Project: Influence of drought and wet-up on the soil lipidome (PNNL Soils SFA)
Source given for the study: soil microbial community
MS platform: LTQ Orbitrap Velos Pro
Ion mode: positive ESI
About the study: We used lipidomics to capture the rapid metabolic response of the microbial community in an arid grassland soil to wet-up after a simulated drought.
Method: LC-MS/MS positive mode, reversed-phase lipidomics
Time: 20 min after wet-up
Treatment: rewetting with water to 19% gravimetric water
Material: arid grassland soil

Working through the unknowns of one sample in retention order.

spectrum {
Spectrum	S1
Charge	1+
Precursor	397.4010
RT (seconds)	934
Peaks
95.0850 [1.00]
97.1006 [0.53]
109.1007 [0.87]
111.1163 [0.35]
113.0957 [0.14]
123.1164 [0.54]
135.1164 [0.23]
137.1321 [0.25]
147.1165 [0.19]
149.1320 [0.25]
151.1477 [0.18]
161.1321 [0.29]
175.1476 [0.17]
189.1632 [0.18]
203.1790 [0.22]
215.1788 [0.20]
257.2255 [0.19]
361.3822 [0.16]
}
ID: C26H53O2+; most likely C26H52O2 as [M+H]+. No structure assigned. Likely class: Fatty Acyls. (p = 0.77).
Peaks: 95.0850 C7H11+ | 97.1006 C7H13+ | 109.1007 C8H13+ | 111.1163 C8H15+ | 113.0957 C7H13O+ | 123.1164 C9H15+ | 135.1164 C10H15+ | 137.1321 C10H17+ | 149.1320 C11H17+ | 151.1477 C11H19+ | 361.3822 C26H49+ (loss of 2 H2O)

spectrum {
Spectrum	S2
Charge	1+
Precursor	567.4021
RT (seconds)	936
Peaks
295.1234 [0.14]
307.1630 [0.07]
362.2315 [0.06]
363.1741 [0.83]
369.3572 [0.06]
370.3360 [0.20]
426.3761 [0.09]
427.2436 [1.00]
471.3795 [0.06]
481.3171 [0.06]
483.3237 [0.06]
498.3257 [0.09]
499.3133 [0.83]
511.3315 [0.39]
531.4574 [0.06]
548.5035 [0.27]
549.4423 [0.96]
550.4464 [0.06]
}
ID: Composition C36H55O5+; not identified further. A better scan would help confirm this. Some main peaks are unassigned, so the spectrum may be mixed.

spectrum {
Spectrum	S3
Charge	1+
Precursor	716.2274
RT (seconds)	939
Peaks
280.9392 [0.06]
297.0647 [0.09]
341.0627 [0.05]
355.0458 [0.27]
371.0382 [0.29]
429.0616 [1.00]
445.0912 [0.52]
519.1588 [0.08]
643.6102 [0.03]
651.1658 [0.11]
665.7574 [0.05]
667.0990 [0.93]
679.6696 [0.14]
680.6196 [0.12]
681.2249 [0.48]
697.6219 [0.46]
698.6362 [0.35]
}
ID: Likely siloxane background ion. A better scan would help confirm this. (p = 0.93)

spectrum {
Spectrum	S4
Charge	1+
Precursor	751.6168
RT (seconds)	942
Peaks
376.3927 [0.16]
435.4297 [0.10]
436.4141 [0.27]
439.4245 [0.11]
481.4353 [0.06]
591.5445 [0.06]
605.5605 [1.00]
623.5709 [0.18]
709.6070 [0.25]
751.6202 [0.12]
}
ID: Precursor loses C2H2O to 709.6070, C6H10O4 to 605.5605. Formula candidates: C44H83N2O7+ (97% of fragment height).

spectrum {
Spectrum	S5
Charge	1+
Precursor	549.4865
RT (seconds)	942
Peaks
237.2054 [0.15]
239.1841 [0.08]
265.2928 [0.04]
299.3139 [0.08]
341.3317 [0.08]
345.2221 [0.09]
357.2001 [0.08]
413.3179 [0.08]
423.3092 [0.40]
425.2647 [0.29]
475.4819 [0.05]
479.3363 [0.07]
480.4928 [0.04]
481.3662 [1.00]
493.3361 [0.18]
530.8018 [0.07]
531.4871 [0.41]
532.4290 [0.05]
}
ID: Ion formula probably C35H65O4+. A better scan would help confirm this. Some main peaks are unassigned, so the spectrum may be mixed.

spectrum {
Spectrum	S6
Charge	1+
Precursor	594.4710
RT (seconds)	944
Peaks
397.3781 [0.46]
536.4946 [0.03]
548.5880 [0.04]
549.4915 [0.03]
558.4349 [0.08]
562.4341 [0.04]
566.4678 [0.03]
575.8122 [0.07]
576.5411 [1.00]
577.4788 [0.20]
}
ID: Ion formula probably C35H64NO6+.

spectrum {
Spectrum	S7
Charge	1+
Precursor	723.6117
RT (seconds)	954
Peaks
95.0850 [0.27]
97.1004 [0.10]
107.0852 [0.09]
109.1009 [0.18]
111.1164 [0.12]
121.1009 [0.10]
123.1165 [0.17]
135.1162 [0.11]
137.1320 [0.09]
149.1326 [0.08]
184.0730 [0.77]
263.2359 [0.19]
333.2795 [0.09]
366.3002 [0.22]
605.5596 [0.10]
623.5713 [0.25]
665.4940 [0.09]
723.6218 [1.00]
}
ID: Low-mass fragments fit 149.1326 C11H17+, 137.1320 C10H17+, 135.1162 C10H15+, 123.1165 C9H15+, 121.1009 C9H13+, 111.1164 C8H15+, 109.1009 C8H13+, 107.0852 C8H11+, 97.1004 C7H13+, 95.0850 C7H11+.

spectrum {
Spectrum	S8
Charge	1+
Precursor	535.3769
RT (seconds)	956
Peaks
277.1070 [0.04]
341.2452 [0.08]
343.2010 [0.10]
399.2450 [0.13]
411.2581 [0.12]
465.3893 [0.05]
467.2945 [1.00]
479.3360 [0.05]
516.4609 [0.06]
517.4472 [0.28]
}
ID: Ion formula probably C35H51O4+. A better scan would help confirm this. Some main peaks are unassigned, so the spectrum may be mixed.

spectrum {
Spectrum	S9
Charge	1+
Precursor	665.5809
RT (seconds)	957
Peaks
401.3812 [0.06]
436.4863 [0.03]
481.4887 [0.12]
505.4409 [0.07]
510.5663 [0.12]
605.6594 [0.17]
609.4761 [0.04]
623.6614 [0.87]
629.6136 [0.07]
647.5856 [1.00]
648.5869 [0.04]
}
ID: Likely inorganic or metal-containing ion. (p = 0.65)

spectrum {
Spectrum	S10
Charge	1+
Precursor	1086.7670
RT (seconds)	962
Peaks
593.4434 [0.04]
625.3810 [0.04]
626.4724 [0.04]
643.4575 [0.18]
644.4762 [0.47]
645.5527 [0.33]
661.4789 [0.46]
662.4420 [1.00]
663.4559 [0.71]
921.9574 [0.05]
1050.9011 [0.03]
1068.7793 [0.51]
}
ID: Ion formula probably C70H104NO8+. This ion alone may not settle the call. (p = 0.63).
Peaks: 644.4762 C43H64O4+• | 661.4789 C43H65O5+ | 662.4420 C41H60NO6+ | 663.4559 C49H59O+

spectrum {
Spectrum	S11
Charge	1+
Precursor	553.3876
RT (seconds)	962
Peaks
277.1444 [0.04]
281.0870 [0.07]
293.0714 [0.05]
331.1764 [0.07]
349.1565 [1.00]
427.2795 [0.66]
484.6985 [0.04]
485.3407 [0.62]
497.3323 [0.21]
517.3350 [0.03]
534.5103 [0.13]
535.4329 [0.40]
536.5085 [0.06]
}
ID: Ion formula probably C35H53O5+. A better scan would help confirm this. Some main peaks are unassigned, so the spectrum may be mixed.

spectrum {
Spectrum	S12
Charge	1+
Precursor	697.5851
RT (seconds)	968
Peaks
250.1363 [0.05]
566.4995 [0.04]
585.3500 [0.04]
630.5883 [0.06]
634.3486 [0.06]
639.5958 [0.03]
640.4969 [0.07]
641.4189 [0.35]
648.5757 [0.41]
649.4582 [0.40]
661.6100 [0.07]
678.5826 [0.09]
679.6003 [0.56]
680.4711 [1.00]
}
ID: Likely inorganic or metal-containing ion. A better scan would help confirm this. (p = 0.78)

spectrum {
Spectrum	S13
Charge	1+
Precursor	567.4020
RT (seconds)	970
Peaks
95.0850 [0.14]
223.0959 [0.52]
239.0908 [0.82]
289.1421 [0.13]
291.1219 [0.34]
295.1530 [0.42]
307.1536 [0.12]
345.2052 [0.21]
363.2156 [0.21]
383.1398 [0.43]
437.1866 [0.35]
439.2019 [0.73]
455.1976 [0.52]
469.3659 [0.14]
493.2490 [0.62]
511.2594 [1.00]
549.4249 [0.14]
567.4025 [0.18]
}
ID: C36H55O5+; most likely C36H54O5 as [M+H]+. No structure assigned. Some main peaks are unassigned, so the spectrum may be mixed.

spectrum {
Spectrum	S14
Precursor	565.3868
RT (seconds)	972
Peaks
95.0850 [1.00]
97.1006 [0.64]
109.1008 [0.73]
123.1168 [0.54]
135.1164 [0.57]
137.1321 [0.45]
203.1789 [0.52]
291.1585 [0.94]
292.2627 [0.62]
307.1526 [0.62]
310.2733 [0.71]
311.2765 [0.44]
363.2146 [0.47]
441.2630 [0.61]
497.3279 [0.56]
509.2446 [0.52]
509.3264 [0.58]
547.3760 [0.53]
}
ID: C36H53O5+; most likely C36H52O5 as [M+H]+. No structure assigned. (p = 0.78).
Peaks: 95.0850 C7H11+ | 97.1006 C7H13+ | 109.1008 C8H13+ | 123.1168 C9H15+ | 135.1164 C10H15+ | 137.1321 C10H17+ | 203.1789 C15H23+ | 291.1585 C17H23O4+ | 307.1526 C17H23O5+ | 363.2146 C21H31O5+ | 441.2630 C27H37O5+ | 509.3264 C32H45O5+ (loss of C4H8) | 547.3760 C36H51O4+ (loss of H2O)

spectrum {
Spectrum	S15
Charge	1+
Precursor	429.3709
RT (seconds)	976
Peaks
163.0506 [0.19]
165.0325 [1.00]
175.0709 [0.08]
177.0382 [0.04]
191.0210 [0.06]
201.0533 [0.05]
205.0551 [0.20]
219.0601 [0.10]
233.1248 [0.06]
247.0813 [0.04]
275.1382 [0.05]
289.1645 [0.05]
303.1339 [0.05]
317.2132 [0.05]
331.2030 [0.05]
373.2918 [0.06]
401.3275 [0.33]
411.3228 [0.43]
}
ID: Ion formula probably C29H49O2+. Some main peaks are unassigned, so the spectrum may be mixed.

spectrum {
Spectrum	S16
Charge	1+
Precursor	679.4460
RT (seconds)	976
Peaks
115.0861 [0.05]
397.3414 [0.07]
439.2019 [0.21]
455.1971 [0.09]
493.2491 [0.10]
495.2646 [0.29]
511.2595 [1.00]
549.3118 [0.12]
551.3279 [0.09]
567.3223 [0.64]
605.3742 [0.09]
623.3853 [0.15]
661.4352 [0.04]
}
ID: Ion formula probably C42H64O5P+. (p = 0.53).
Candidates for C42H63O5P [M+H]+, with the chance of each: CC(C)(C)c1ccc(OP(=O)(Oc2ccc(C(C)(C)C)cc2C(C)(C)C)Oc2ccc(C(C)(C)CO)cc2C(C)(C)C)c(C(C)(C)C)c1 (in silico) 0.14 | something else 0.86
Peaks: 439.2019 C26H32O4P+ | 455.1971 C26H32O5P+ | 493.2491 C30H38O4P+ | 495.2646 C30H40O4P+ | 511.2595 C30H40O5P+ | 549.3118 C34H46O4P+ | 551.3279 C34H48O4P+ | 567.3223 C34H48O5P+ | 605.3742 C38H54O4P+ (loss of C4H10O) | 623.3853 C38H56O5P+ (loss of C4H8) | 661.4352 C42H62O4P+ (loss of H2O)

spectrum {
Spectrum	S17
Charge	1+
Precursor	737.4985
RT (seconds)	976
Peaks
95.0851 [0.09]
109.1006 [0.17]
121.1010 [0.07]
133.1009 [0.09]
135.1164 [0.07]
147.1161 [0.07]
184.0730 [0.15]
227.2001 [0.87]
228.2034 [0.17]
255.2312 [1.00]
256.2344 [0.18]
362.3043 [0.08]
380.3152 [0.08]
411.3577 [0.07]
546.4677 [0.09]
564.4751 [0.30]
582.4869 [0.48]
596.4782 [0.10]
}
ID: Low-mass fragments fit 147.1161 C11H15+, 135.1164 C10H15+, 133.1009 C10H13+, 121.1010 C9H13+, 109.1006 C8H13+, 95.0851 C7H11+.

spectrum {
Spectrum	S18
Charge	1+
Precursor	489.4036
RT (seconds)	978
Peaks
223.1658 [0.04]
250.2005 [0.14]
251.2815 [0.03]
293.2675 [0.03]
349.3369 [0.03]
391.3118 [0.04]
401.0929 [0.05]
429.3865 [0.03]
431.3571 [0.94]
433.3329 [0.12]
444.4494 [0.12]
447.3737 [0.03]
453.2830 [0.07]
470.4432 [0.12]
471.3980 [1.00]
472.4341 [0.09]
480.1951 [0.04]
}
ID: Ion formula probably C30H53N2O3+. A better scan would help confirm this.

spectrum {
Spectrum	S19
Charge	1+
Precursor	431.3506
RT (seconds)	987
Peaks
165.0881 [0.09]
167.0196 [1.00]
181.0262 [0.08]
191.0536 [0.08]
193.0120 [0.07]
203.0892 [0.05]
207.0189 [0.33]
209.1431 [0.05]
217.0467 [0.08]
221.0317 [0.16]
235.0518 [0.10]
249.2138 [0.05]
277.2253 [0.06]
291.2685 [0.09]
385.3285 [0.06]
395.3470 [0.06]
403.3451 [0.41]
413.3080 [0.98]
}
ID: Composition C28H47O3+; not identified further. A better scan would help confirm this. Some main peaks are unassigned, so the spectrum may be mixed.

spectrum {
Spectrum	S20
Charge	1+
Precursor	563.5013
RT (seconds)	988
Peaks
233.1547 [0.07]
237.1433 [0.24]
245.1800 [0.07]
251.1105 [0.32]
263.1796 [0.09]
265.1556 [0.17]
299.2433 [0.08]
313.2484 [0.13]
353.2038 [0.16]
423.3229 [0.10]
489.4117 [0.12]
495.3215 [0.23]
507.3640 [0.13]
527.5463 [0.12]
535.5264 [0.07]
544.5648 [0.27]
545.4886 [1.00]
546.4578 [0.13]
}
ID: Ion formula probably C36H67O4+.

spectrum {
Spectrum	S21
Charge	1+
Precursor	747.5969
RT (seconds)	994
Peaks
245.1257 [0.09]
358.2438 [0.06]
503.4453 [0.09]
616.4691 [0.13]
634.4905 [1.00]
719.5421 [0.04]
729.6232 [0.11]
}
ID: Formula candidates: C41H84N2O7P+ (71% of fragment height).

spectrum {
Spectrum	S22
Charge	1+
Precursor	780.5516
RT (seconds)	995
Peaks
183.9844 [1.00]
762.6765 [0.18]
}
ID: Ion formula probably C44H79NO8P+. Some main peaks are unassigned, so the spectrum may be mixed.

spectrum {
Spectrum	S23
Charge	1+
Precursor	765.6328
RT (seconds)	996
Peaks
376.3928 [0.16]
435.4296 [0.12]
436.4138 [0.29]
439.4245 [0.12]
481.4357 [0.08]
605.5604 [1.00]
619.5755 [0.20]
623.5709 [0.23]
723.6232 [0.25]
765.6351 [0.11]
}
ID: Precursor loses C2H2O to 723.6232, C6H10O4 to 619.5755.

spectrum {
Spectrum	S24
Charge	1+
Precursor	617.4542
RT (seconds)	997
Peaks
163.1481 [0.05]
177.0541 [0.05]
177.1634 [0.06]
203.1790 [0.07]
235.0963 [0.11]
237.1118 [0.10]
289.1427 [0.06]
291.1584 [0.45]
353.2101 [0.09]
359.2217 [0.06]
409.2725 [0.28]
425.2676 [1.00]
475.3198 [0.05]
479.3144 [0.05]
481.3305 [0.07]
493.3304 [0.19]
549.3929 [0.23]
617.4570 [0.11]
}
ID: Precursor loses C5H8 to 549.3929. Formula candidates: C41H61O4+ (100% of fragment height). The first would be C41H60O4 as [M+H]+. If C41H61O4+: fragments: 549.3929 C36H53O4+, 493.3304 C32H45O4+, 481.3305 C31H45O4+, 479.3144 C31H43O4+, 475.3198 C32H43O3+, 425.2676 C27H37O4+, 409.2725 C27H37O3+, 359.2217 C22H31O4+, 353.2101 C23H29O3+, 291.1584 C17H23O4+, 289.1427 C17H21O4+, 237.1118 C13H17O4+, 235.0963 C13H15O4+, 203.1790 C15H23+, 177.1634 C13H21+, 177.0541 C10H9O3+, 163.1481 C12H19+.

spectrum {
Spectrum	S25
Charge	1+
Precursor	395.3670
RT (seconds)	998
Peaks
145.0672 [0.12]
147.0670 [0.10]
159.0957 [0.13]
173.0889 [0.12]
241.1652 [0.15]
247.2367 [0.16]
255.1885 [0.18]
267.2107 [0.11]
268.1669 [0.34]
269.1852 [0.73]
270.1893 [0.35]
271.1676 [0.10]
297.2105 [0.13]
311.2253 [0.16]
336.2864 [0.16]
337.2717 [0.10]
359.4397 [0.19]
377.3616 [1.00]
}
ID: Ion formula probably C29H47+. A better scan would help confirm this. Some main peaks are unassigned, so the spectrum may be mixed.
